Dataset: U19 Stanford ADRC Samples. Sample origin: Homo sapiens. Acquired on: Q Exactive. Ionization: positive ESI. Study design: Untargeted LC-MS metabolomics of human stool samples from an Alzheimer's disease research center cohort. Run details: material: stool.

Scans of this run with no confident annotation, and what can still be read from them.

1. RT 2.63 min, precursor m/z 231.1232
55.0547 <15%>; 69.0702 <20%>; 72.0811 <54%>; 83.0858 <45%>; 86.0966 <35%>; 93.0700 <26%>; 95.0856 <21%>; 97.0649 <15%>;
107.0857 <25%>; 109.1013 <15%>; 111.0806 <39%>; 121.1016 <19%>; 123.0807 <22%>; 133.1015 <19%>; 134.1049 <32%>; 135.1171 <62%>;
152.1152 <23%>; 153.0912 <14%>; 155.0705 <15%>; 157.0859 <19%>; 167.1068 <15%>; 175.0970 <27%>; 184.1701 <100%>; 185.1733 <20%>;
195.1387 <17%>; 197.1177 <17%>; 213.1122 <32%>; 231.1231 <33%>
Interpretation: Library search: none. No formula scored well. Mass differences fit H2O to 213.1122, CH2O2 + H2O to 167.1068, C6H10O5 to 69.0702. Fragments with one fitting formula: 157.0859 C8H13O3+, 155.0705 C8H11O3+, 123.0807 C8H11O+, 121.1016 C9H13+, 111.0806 C7H11O+, 109.1013 C8H13+, 107.0857 C8H11+, 97.0649 C6H9O+, 95.0856 C7H11+, 93.0700 C7H9+, 86.0966 C5H12N+, 83.0858 C6H11+, 72.0811 C4H10N+, 69.0702 C5H9+, 55.0547 C4H7+. Possible markers: 86.0966 (leucine or isoleucine immonium).

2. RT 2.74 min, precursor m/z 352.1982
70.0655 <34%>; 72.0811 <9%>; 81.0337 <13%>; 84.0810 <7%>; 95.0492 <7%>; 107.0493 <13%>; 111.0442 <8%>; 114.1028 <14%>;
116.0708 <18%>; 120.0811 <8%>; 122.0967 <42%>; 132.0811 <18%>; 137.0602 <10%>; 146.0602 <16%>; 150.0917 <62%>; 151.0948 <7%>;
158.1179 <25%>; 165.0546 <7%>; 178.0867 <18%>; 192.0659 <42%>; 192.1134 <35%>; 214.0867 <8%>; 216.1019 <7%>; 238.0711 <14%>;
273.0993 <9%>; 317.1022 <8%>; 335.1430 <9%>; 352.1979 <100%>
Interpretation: Ion formula probably C16H26N5O4+. Estimated probability 0.58.
Annotated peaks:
352.1979 = C16H26N5O4+ precursor
216.1019 = C13H14NO2+ (C3H12N4O2 lost)
214.0867 = C13H12NO2+ (C3H14N4O2 lost)
192.1134 = C10H14N3O+ (C6H12N2O3 lost)
192.0659 = C10H10NO3+ (C6H16N4O lost)
178.0867 = C10H12NO2+ (C6H14N4O2 lost)
165.0546 = C9H9O3+ (C7H17N5O lost)
158.1179 = C8H16NO2+ (C8H10N4O2 lost)
150.0917 = C9H12NO+
146.0602 = C9H8NO+
137.0602 = C8H9O2+
132.0811 = C9H10N+
122.0967 = C8H12N+
120.0811 = C8H10N+
116.0708 = C5H10NO2+
114.1028 = C5H12N3+
111.0442 = C6H7O2+
107.0493 = C7H7O+
95.0492 = C6H7O+
84.0810 = C5H10N+
81.0337 = C5H5O+
72.0811 = C4H10N+
70.0655 = C4H8N+

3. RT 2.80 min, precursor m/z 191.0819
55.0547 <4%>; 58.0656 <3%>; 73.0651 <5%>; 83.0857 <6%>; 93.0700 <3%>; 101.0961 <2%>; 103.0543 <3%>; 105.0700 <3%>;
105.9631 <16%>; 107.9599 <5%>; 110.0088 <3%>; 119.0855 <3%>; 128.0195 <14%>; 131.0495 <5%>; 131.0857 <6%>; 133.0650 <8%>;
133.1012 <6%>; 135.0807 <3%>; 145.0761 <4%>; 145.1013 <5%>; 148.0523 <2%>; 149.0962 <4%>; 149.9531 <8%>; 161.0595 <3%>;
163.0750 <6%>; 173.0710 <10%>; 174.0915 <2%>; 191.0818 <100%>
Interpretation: Ion formula probably C10H11N2O2+.

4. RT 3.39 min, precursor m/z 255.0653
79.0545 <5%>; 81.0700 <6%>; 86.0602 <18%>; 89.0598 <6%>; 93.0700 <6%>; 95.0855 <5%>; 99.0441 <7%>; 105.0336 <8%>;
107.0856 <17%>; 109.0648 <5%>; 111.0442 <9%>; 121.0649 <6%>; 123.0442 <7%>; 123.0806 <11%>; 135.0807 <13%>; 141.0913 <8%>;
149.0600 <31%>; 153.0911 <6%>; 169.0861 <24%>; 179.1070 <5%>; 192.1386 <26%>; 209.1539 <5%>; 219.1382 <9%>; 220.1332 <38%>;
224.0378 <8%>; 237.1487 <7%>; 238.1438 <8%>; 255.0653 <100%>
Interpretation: Ion formula probably C15H11O4+. This scan alone may not settle the call.

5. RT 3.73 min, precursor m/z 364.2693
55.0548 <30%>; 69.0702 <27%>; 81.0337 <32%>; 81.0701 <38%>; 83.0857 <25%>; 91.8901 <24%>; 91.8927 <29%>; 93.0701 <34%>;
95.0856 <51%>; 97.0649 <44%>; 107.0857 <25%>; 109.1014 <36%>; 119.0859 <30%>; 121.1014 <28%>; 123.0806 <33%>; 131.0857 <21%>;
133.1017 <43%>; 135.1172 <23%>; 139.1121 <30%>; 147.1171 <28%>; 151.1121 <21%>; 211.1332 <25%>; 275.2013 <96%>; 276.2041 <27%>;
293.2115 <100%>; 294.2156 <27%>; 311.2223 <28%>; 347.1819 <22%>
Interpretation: Ion formula probably C18H38NO6+. Estimated probability 0.58.
Ranked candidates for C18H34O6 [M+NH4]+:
Phloionic acid, O=C(O)CCCCCCCC(O)C(O)CCCCCCCC(=O)O (0.38)
CCCCCC(O)C(O)C1OC1C(O)CCCCCCCC(=O)O (0.03)
none of these (0.59)
Annotated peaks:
311.2223 = C18H31O4+ (2 H2O + NH3 lost)
293.2115 = C18H29O3+ (H9NO3 lost)
275.2013 = C18H27O2+ (H11NO4 lost)
151.1121 = C10H15O+
147.1171 = C11H15+
139.1121 = C9H15O+
135.1172 = C10H15+
133.1017 = C10H13+
131.0857 = C10H11+
123.0806 = C8H11O+
121.1014 = C9H13+
119.0859 = C9H11+
109.1014 = C8H13+
107.0857 = C8H11+
97.0649 = C6H9O+
95.0856 = C7H11+
93.0701 = C7H9+
83.0857 = C6H11+
81.0701 = C6H9+
81.0337 = C5H5O+
69.0702 = C5H9+
55.0548 = C4H7+

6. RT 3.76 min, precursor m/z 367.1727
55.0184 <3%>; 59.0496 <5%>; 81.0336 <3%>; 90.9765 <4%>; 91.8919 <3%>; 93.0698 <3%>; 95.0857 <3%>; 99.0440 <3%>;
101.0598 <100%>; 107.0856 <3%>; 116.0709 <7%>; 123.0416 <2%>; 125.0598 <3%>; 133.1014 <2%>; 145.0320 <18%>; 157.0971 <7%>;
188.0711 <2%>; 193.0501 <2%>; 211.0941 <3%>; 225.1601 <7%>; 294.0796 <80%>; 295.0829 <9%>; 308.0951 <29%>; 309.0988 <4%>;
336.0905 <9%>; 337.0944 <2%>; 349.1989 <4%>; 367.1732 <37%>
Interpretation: Ion formula C17H28NaO7+; adduct and structure open. Another ion of the same compound would help confirm this.

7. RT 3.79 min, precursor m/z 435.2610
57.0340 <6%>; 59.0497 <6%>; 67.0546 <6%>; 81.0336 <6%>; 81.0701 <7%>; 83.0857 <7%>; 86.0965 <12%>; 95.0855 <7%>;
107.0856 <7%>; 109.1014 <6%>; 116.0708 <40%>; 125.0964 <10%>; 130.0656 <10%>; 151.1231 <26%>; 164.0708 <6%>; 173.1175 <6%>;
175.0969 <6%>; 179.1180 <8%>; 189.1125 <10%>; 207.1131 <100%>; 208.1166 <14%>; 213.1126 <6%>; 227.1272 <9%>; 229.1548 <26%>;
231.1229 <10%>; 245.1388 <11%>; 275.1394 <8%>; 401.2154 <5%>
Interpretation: Ion formula probably C22H35N4O5+. Estimated probability 0.50.
Annotated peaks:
275.1394 = C15H19N2O3+ (C7H16N2O2 lost)
245.1388 = C12H21O5+ (C10H14N4 lost)
231.1229 = C11H19O5+
229.1548 = C11H21N2O3+
227.1272 = C12H19O4+
213.1126 = C11H17O4+
207.1131 = C11H15N2O2+
189.1125 = C9H17O4+
179.1180 = C10H15N2O+
175.0969 = C8H15O4+
173.1175 = C9H17O3+
164.0708 = C9H10NO2+
151.1231 = C9H15N2+
130.0656 = C9H8N+
125.0964 = C8H13O+
116.0708 = C5H10NO2+
109.1014 = C8H13+
107.0856 = C8H11+
95.0855 = C7H11+
86.0965 = C5H12N+
83.0857 = C6H11+
81.0701 = C6H9+
81.0336 = C5H5O+
67.0546 = C5H7+
59.0497 = C3H7O+
57.0340 = C3H5O+

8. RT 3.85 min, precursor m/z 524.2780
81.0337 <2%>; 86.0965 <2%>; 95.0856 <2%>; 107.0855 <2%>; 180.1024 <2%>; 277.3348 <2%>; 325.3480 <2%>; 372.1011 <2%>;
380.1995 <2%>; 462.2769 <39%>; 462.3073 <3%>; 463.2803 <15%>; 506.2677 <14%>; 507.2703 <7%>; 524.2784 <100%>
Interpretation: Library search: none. Tentative formulas, best first: C22H48NNaO7PS+ 0.16. Mass differences fit H2O to 506.2677. Fragments with one fitting formula: 107.0855 C8H11+, 81.0337 C5H5O+.

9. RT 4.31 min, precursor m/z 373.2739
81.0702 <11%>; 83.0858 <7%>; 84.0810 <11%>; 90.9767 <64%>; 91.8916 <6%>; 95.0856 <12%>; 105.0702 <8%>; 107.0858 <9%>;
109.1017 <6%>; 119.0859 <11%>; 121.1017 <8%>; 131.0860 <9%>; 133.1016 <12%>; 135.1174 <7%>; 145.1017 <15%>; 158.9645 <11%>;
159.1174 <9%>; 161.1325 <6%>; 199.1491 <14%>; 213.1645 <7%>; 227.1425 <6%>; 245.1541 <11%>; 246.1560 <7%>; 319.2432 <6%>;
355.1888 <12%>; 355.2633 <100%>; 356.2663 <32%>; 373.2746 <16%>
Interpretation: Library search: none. No formula scored well. Mass differences fit H2O to 355.2633. Fragments with one fitting formula: 161.1325 C12H17+, 159.1174 C12H15+, 145.1017 C11H13+, 135.1174 C10H15+, 133.1016 C10H13+, 131.0860 C10H11+, 121.1017 C9H13+, 119.0859 C9H11+, 109.1017 C8H13+, 107.0858 C8H11+, 105.0702 C8H9+, 95.0856 C7H11+, 84.0810 C5H10N+, 83.0858 C6H11+, 81.0702 C6H9+.

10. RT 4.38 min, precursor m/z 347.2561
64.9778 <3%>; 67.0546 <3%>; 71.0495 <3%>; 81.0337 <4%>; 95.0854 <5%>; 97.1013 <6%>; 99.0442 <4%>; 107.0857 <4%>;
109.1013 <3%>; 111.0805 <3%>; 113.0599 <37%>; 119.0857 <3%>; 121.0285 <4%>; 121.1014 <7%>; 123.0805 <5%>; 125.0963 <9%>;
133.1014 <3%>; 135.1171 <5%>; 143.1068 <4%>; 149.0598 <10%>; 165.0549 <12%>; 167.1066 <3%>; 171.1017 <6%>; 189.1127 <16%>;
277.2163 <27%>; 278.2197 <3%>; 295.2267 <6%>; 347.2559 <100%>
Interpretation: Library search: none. No formula scored well. Fragments with one fitting formula: 171.1017 C9H15O3+, 143.1068 C8H15O2+, 135.1171 C10H15+, 133.1014 C10H13+, 125.0963 C8H13O+, 123.0805 C8H11O+, 121.1014 C9H13+, 119.0857 C9H11+, 113.0599 C6H9O2+, 111.0805 C7H11O+, 109.1013 C8H13+, 107.0857 C8H11+, 99.0442 C5H7O2+, 97.1013 C7H13+, 95.0854 C7H11+, 81.0337 C5H5O+, 71.0495 C4H7O+, 67.0546 C5H7+.

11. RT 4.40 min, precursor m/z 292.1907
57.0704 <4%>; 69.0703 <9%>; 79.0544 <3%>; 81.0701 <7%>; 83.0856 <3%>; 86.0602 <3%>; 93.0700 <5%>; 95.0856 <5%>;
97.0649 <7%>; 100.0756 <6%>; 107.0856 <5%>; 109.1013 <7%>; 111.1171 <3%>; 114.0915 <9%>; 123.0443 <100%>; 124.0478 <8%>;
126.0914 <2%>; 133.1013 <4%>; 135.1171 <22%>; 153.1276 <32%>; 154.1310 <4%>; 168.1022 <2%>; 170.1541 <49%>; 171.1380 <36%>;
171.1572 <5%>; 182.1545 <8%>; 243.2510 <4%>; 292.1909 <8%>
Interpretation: [M+H]+ of C17H25NO3; best candidate, uncertain: N-[(3,4-dihydroxyphenyl)methyl]-8-methylnon-6-enamide, CC(C)C=CCCCCC(=O)NCc1ccc(O)c(O)c1. Estimated probability 0.60.
Ranked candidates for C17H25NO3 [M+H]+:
N-[(3,4-dihydroxyphenyl)methyl]-8-methylnon-6-enamide, CC(C)C=CCCCCC(=O)NCc1ccc(O)c(O)c1 (0.60)
none of these (0.40)
Annotated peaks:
292.1909 = C17H26NO3+ precursor
182.1545 = C11H20NO+ (C6H6O2 lost)
171.1380 = C10H19O2+ (C7H7NO lost)
170.1541 = C10H20NO+ (C7H6O2 lost)
153.1276 = C10H17O+ (C7H9NO2 lost)
135.1171 = C10H15+ (C7H11NO3 lost)
133.1013 = C10H13+ (C7H13NO3 lost)
123.0443 = C7H7O2+ (C10H19NO lost)
114.0915 = C6H12NO+ (C11H14O2 lost)
109.1013 = C8H13+ (C9H13NO3 lost)
107.0856 = C8H11+ (C9H15NO3 lost)
100.0756 = C5H10NO+ (C12H16O2 lost)
97.0649 = C6H9O+ (C11H17NO2 lost)
95.0856 = C7H11+ (C10H15NO3 lost)
93.0700 = C7H9+ (C10H17NO3 lost)
81.0701 = C6H9+
69.0703 = C5H9+
57.0704 = C4H9+

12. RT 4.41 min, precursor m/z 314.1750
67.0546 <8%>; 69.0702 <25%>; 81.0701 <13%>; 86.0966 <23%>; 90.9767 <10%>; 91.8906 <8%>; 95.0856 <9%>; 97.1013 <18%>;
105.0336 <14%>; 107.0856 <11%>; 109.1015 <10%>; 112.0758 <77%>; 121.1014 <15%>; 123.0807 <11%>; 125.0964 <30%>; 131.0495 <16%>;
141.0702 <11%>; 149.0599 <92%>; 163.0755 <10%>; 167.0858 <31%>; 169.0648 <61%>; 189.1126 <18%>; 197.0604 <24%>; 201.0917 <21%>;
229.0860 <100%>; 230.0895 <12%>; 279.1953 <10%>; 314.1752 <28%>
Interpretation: Ion formula probably C19H24NO3+. Estimated probability 0.86.
Annotated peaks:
314.1752 = C19H24NO3+ precursor
229.0860 = C14H13O3+ (C5H11N lost)
201.0917 = C13H13O2+ (C6H11NO lost)
197.0604 = C13H9O2+ (C6H15NO lost)
169.0648 = C12H9O+ (C7H15NO2 lost)
167.0858 = C13H11+ (C6H13NO3 lost)
163.0755 = C10H11O2+ (C9H13NO lost)
149.0599 = C9H9O2+ (C10H15NO lost)
141.0702 = C11H9+ (C8H15NO3 lost)
131.0495 = C9H7O+ (C10H17NO2 lost)
125.0964 = C8H13O+ (C11H11NO2 lost)
123.0807 = C8H11O+ (C11H13NO2 lost)
121.1014 = C9H13+ (C10H11NO3 lost)
112.0758 = C6H10NO+
109.1015 = C8H13+
107.0856 = C8H11+
105.0336 = C7H5O+
97.1013 = C7H13+
95.0856 = C7H11+
86.0966 = C5H12N+
81.0701 = C6H9+
69.0702 = C5H9+
67.0546 = C5H7+

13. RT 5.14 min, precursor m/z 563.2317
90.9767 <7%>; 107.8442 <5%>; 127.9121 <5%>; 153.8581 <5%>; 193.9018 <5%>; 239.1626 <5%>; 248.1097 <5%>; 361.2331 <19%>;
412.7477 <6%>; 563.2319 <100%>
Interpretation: Ion formula C33H33FN2NaO4+; adduct and structure open. Another ion of the same compound would help confirm this.

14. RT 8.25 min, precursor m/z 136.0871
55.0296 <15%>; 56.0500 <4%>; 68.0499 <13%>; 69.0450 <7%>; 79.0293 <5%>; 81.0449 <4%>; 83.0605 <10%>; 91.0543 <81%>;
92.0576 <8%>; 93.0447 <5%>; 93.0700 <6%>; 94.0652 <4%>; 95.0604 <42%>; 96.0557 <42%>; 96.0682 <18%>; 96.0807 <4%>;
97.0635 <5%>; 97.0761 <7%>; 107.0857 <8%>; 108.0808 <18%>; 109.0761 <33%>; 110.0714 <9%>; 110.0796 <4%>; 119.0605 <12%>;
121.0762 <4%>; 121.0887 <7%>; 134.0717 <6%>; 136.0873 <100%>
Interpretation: Ion formula C7H10N3+; adduct and structure open. Estimated probability 1.00.
Annotated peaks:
136.0873 = C7H10N3+ precursor
119.0605 = C7H7N2+ (NH3 lost)
110.0714 = C5H8N3+ (C2H2 lost)
109.0761 = C6H9N2+ (HCN lost)
97.0761 = C5H9N2+ (C2HN lost)
96.0807 = C6H10N+ (CN2 lost)
96.0557 = C4H6N3+ (C3H4 lost)
95.0604 = C5H7N2+ (C2H3N lost)
94.0652 = C6H8N+ (CH2N2 lost)
93.0447 = C5H5N2+ (C2H5N lost)
83.0605 = C4H7N2+ (C3H3N lost)
81.0449 = C4H5N2+ (C3H5N lost)
79.0293 = C4H3N2+ (C3H7N lost)
69.0450 = C3H5N2+ (C4H5N lost)
68.0499 = C4H6N+ (C3H4N2 lost)
56.0500 = C3H6N+ (C4H4N2 lost)
55.0296 = C2H3N2+ (C5H7N lost)

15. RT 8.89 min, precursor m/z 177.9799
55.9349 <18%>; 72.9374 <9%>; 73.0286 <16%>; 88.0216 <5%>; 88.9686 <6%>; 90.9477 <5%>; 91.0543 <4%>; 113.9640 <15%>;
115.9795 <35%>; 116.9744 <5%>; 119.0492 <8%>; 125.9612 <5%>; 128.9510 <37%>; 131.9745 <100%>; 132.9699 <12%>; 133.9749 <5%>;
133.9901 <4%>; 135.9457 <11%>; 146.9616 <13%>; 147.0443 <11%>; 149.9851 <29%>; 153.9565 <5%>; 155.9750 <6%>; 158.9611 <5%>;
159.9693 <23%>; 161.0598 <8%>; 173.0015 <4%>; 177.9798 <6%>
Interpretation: Likely inorganic or metal-containing ion. Estimated probability 0.80.
